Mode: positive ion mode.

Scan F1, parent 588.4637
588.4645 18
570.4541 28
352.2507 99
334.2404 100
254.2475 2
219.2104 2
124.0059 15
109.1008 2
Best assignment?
[M+H]+ of C33H65NO5S; a weak lead is CCCCCCC=CCCCCCCCC(=O)NC(CS(=O)(=O)O)C(O)CCCCCCCCCCCCCC or something close to it. Likely class: Fatty Acyls. It comes off at 13.9 min.
Ranked candidates for C33H65NO5S [M+H]+: CCCCCCC=CCCCCCCCC(=O)NC(CS(=O)(=O)O)C(O)CCCCCCCCCCCCCC: 0.59; something else: 0.41
Fragment ions: 588.4645 C33H66NO5S+ (precursor); 570.4541 C33H64NO4S+; 352.2507 C17H38NO4S+; 334.2404 C17H36NO3S+; 124.0059 C2H6NO3S+

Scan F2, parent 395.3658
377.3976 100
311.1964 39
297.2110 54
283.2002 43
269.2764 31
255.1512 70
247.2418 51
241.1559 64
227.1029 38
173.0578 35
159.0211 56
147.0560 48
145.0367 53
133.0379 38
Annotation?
Ion formula probably C29H47+. This scan alone may not settle the call. Some main peaks are unassigned, so the spectrum may be mixed. It comes off at 13.9 min.

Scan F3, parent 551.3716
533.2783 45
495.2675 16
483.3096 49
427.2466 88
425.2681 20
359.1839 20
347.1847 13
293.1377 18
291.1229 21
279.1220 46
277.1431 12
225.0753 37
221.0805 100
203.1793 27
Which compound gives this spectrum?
Ion formula probably C35H51O5+. Likely class: Prenol lipids. It comes off at 13.9 min.
Ranked candidates for C35H50O5 [M+H]+: CC(C)=CCCC1(C)C(CC=C(C)C)CC2(CC=C(C)C)C(=O)C1(C(=O)C(C)C)C(=O)C1=C2OC(C)(C)C2OC12 (in silico): 0.06; CC(C)=CCCC(C)=CCC12CC3C(C4OC4(C)C)C(CC=C(C)C)(C1=O)C(=O)C(C(=O)C(C)C)(C2=O)C3(C)C: 0.04; something else: 0.90
Fragment ions: 483.3096 C30H43O5+; 427.2466 C26H35O5+; 425.2681 C27H37O4+; 359.1839 C21H27O5+; 347.1847 C20H27O5+; 293.1377 C16H21O5+; 291.1229 C16H19O5+; 279.1220 C15H19O5+; 277.1431 C16H21O4+; 225.0753 C11H13O5+; 221.0805 C12H13O4+; 203.1793 C15H23+

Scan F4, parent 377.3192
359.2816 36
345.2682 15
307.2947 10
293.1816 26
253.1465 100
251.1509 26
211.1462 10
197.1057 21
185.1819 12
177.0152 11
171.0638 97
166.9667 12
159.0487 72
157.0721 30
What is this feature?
The ion is C28H41+. This scan alone may not settle the call. Some main peaks are unassigned, so the spectrum may be mixed. It comes off at 13.9 min.

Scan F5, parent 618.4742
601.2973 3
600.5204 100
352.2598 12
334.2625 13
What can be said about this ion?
The ion is C34H68NO6S+. This scan alone may not settle the call. Some main peaks are unassigned, so the spectrum may be mixed. It comes off at 14.0 min.

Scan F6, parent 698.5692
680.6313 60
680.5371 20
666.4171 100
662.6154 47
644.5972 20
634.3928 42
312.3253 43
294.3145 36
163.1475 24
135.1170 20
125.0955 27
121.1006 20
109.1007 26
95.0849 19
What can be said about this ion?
Low-mass fragments fit 163.1475 C12H19+, 135.1170 C10H15+, 121.1006 C9H13+, 109.1007 C8H13+, 95.0849 C7H11+. It comes off at 14.0 min.

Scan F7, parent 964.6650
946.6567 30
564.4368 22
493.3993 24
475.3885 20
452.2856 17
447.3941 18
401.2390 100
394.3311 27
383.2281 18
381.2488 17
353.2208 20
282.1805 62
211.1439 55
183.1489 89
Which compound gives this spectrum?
Likely Peptidolipin NA, CCCCCCCCCCCCCCCCCC1CC(=O)NC(C(C)O)C(=O)NC(C(C)C)C(=O)NC(C)C(=O)N2CCCC2C(=O)NC(C(C)CC)C(=O)NC(C)C(=O)NC(C(C)O)C(=O)O1 or a close isomer (C50H89N7O11, [M+H]+). Likely class: Peptidomimetics. It comes off at 14.1 min.
Ranked candidates for C50H89N7O11 [M+H]+: Peptidolipin NA, CCCCCCCCCCCCCCCCCC1CC(=O)NC(C(C)O)C(=O)NC(C(C)C)C(=O)NC(C)C(=O)N2CCCC2C(=O)NC(C(C)CC)C(=O)NC(C)C(=O)NC(C(C)O)C(=O)O1: 0.75; something else: 0.25
Fragment ions: 946.6567 C50H88N7O10+; 475.3885 C29H51N2O3+; 447.3941 C28H51N2O2+; 394.3311 C24H44NO3+; 353.2208 C22H29N2O2+; 282.1805 C14H24N3O3+; 211.1439 C11H19N2O2+; 183.1489 C10H19N2O+

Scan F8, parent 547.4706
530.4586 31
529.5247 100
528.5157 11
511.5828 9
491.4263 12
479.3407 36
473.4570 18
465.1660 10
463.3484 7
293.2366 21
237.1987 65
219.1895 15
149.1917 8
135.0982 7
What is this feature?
The ion is C35H63O4+. This scan alone may not settle the call. Some main peaks are unassigned, so the spectrum may be mixed. It comes off at 14.1 min.

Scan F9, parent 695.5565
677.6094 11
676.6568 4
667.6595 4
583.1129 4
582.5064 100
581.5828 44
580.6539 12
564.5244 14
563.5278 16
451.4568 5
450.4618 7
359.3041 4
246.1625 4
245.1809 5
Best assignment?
Reads as inorganic or metal-containing ion. It comes off at 14.2 min.

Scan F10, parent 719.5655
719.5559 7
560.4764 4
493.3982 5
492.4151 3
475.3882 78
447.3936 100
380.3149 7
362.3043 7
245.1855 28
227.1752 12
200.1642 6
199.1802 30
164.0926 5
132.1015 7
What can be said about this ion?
Tentative formulas, best first: C39H80N2O7P+, score 0.20. Low-mass fragments fit 132.1015 C6H14NO2+. It comes off at 14.2 min.

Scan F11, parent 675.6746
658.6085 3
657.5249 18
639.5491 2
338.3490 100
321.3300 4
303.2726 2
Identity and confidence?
Ion formula probably C44H87N2O2+. Another ion of the same compound would help confirm this. Some main peaks are unassigned, so the spectrum may be mixed. It comes off at 14.3 min.

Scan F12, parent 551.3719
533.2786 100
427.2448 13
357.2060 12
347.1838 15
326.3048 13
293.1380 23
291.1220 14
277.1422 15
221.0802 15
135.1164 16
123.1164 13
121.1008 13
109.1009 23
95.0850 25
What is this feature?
Ion formula probably C35H51O5+. This scan alone may not settle the call. It comes off at 14.4 min.
Fragment ions: 427.2448 C26H35O5+; 357.2060 C22H29O4+; 347.1838 C20H27O5+; 293.1380 C16H21O5+; 291.1220 C16H19O5+; 277.1422 C16H21O4+; 221.0802 C12H13O4+; 135.1164 C10H15+; 123.1164 C9H15+; 121.1008 C9H13+; 109.1009 C8H13+; 95.0850 C7H11+

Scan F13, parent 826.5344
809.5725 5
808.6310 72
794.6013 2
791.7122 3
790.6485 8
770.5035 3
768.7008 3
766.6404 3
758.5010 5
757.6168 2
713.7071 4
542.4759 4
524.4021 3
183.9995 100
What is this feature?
Tentatively the lipid PC 40:10 (C48H76NO8P, [M+H]+). This scan alone may not settle the call. It comes off at 14.4 min.
Fragment ions: 183.9995 C3H7NO6P+

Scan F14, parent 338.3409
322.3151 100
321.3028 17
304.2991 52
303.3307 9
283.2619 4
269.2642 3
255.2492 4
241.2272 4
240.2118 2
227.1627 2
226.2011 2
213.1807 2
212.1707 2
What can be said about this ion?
Ion formula probably C22H44NO+. Some main peaks are unassigned, so the spectrum may be mixed. It comes off at 14.4 min.

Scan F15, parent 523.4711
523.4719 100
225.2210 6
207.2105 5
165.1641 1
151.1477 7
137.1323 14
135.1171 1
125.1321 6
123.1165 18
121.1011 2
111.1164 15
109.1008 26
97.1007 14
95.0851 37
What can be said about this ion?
Ion formula probably C33H63O4+. It comes off at 14.5 min.
Fragment ions: 523.4719 C33H63O4+ (precursor); 225.2210 C15H29O+; 207.2105 C15H27+; 151.1477 C11H19+; 137.1323 C10H17+; 125.1321 C9H17+; 123.1165 C9H15+; 121.1011 C9H13+; 111.1164 C8H15+; 109.1008 C8H13+; 97.1007 C7H13+; 95.0851 C7H11+

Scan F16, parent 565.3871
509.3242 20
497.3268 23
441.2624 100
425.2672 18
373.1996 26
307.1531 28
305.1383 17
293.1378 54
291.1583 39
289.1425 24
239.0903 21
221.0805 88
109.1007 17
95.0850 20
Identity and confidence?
C36H53O5+; most likely C36H52O5 as [M+H]+. No structure assigned. It comes off at 14.5 min.
Ranked candidates for C36H52O5 [M+H]+: CCC(C)C(=O)C12C(=O)C3=C(OC(C)(C)C4OC34)C(CC=C(C)C)(CC(CC=C(C)C)C1(C)CCC=C(C)C)C2=O (in silico): 0.11; C=C(C)C=CCC1(C)C(CC=C(C)C)CC2(CC=C(C)C)C(=O)C3=C(OC(C(C)(C)O)C3)C1(C(=O)C(C)CC)C2=O (in silico): 0.03; something else: 0.86
Fragment ions: 509.3242 C32H45O5+; 497.3268 C31H45O5+; 441.2624 C27H37O5+; 425.2672 C27H37O4+; 373.1996 C22H29O5+; 307.1531 C17H23O5+; 305.1383 C17H21O5+; 293.1378 C16H21O5+; 291.1583 C17H23O4+; 289.1425 C17H21O4+; 239.0903 C12H15O5+; 221.0805 C12H13O4+; 109.1007 C8H13+; 95.0850 C7H11+

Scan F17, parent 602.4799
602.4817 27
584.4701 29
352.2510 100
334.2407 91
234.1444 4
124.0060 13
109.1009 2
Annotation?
Ion formula probably C34H68NO5S+. This scan alone may not settle the call. It comes off at 14.5 min.
Fragment ions: 602.4817 C34H68NO5S+ (precursor); 584.4701 C34H66NO4S+; 352.2510 C17H38NO4S+; 334.2407 C17H36NO3S+; 124.0060 C2H6NO3S+

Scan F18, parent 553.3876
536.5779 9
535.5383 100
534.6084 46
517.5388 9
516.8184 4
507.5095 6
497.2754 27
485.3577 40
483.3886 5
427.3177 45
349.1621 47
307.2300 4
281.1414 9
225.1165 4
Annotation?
Ion formula probably C35H53O5+. This scan alone may not settle the call. Some main peaks are unassigned, so the spectrum may be mixed. It comes off at 14.5 min.

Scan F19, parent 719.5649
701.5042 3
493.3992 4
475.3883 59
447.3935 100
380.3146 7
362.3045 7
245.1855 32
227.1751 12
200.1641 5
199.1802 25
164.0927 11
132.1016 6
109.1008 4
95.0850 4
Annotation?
Tentative formulas, best first: C39H80N2O7P+, score 0.10. Low-mass fragments fit 132.1016 C6H14NO2+. It comes off at 14.6 min.

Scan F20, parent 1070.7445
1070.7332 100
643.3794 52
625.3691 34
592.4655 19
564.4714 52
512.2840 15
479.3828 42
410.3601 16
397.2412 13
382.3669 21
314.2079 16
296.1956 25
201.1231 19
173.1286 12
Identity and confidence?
No confident match or formula. It comes off at 14.7 min.

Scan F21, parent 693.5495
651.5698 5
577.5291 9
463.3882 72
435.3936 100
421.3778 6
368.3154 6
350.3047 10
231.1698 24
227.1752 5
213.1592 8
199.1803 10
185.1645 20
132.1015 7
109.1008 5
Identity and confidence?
Low-mass fragments fit 132.1015 C6H14NO2+, 109.1008 C8H13+. It comes off at 14.8 min.

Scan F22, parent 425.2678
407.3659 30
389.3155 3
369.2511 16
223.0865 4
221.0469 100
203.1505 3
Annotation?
Ion formula probably C27H37O4+. This scan alone may not settle the call. Some main peaks are unassigned, so the spectrum may be mixed. It comes off at 14.9 min.

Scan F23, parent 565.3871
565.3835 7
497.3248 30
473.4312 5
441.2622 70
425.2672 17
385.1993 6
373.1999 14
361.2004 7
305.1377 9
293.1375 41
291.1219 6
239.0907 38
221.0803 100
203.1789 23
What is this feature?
C36H53O5+; most likely C36H52O5 as [M+H]+. No structure assigned. It comes off at 14.9 min.
Ranked candidates for C36H52O5 [M+H]+: CCC(C)C(=O)C12C(=O)C3=C(OC(C)(C)C4OC34)C(CC=C(C)C)(CC(CC=C(C)C)C1(C)CCC=C(C)C)C2=O (in silico): 0.14; something else: 0.86
Fragment ions: 565.3835 C36H53O5+ (precursor); 497.3248 C31H45O5+; 441.2622 C27H37O5+; 425.2672 C27H37O4+; 385.1993 C23H29O5+; 373.1999 C22H29O5+; 361.2004 C21H29O5+; 305.1377 C17H21O5+; 293.1375 C16H21O5+; 291.1219 C16H19O5+; 239.0907 C12H15O5+; 221.0803 C12H13O4+; 203.1789 C15H23+

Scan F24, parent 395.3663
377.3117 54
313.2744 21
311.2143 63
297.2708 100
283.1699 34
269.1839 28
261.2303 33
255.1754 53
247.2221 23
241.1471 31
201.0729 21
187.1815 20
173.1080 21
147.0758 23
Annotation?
Ion formula probably C29H47+. This scan alone may not settle the call. Some main peaks are unassigned, so the spectrum may be mixed. It comes off at 15.1 min.

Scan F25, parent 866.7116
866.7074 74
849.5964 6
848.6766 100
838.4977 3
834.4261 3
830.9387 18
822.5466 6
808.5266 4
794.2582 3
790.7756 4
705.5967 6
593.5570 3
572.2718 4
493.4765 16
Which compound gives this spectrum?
Ion formula probably C55H94NO6+. The selected precursor is its M+2 isotope peak. It comes off at 15.2 min.

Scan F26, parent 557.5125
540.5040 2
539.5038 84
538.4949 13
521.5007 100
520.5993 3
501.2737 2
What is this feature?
Ion formula probably C34H69O5+. It comes off at 15.3 min.

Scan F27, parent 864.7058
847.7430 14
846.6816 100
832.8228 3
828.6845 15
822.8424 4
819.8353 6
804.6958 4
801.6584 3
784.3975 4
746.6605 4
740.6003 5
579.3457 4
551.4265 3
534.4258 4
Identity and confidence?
Ion formula probably C55H94NO6+. It comes off at 15.4 min.

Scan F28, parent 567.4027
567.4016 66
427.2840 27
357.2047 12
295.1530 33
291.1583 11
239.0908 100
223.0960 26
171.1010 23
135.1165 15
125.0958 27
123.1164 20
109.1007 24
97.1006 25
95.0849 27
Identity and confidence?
C36H55O5+; most likely C36H54O5 as [M+H]+. No structure assigned. Likely class: Prenol lipids. It comes off at 15.4 min.
Fragment ions: 567.4016 C36H55O5+ (precursor); 427.2840 C27H39O4+; 357.2047 C22H29O4+; 295.1530 C16H23O5+; 291.1583 C17H23O4+; 239.0908 C12H15O5+; 223.0960 C12H15O4+; 171.1010 C9H15O3+; 135.1165 C10H15+; 125.0958 C8H13O+; 123.1164 C9H15+; 109.1007 C8H13+; 97.1006 C7H13+; 95.0849 C7H11+

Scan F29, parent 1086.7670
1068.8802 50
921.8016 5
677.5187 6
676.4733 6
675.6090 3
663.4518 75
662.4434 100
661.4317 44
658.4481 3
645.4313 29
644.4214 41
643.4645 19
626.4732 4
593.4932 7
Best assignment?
Ion formula probably C70H104NO8+. Another ion of the same compound would help confirm this. It comes off at 15.4 min.
Fragment ions: 663.4518 C49H59O+; 662.4434 C49H58O+•; 661.4317 C41H59NO6+•; 644.4214 C45H56O3+•

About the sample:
Source given for the study: soil microbial community
Mass spectrometer: LTQ Orbitrap Velos Pro
Study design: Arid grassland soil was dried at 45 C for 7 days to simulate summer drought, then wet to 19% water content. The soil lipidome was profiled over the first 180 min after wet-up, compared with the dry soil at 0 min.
Sample metadata: time: 0 min after wet-up; method: LC-MS/MS positive mode, reversed-phase lipidomics; treatment: dry soil, no rewetting; material: arid grassland soil
Title: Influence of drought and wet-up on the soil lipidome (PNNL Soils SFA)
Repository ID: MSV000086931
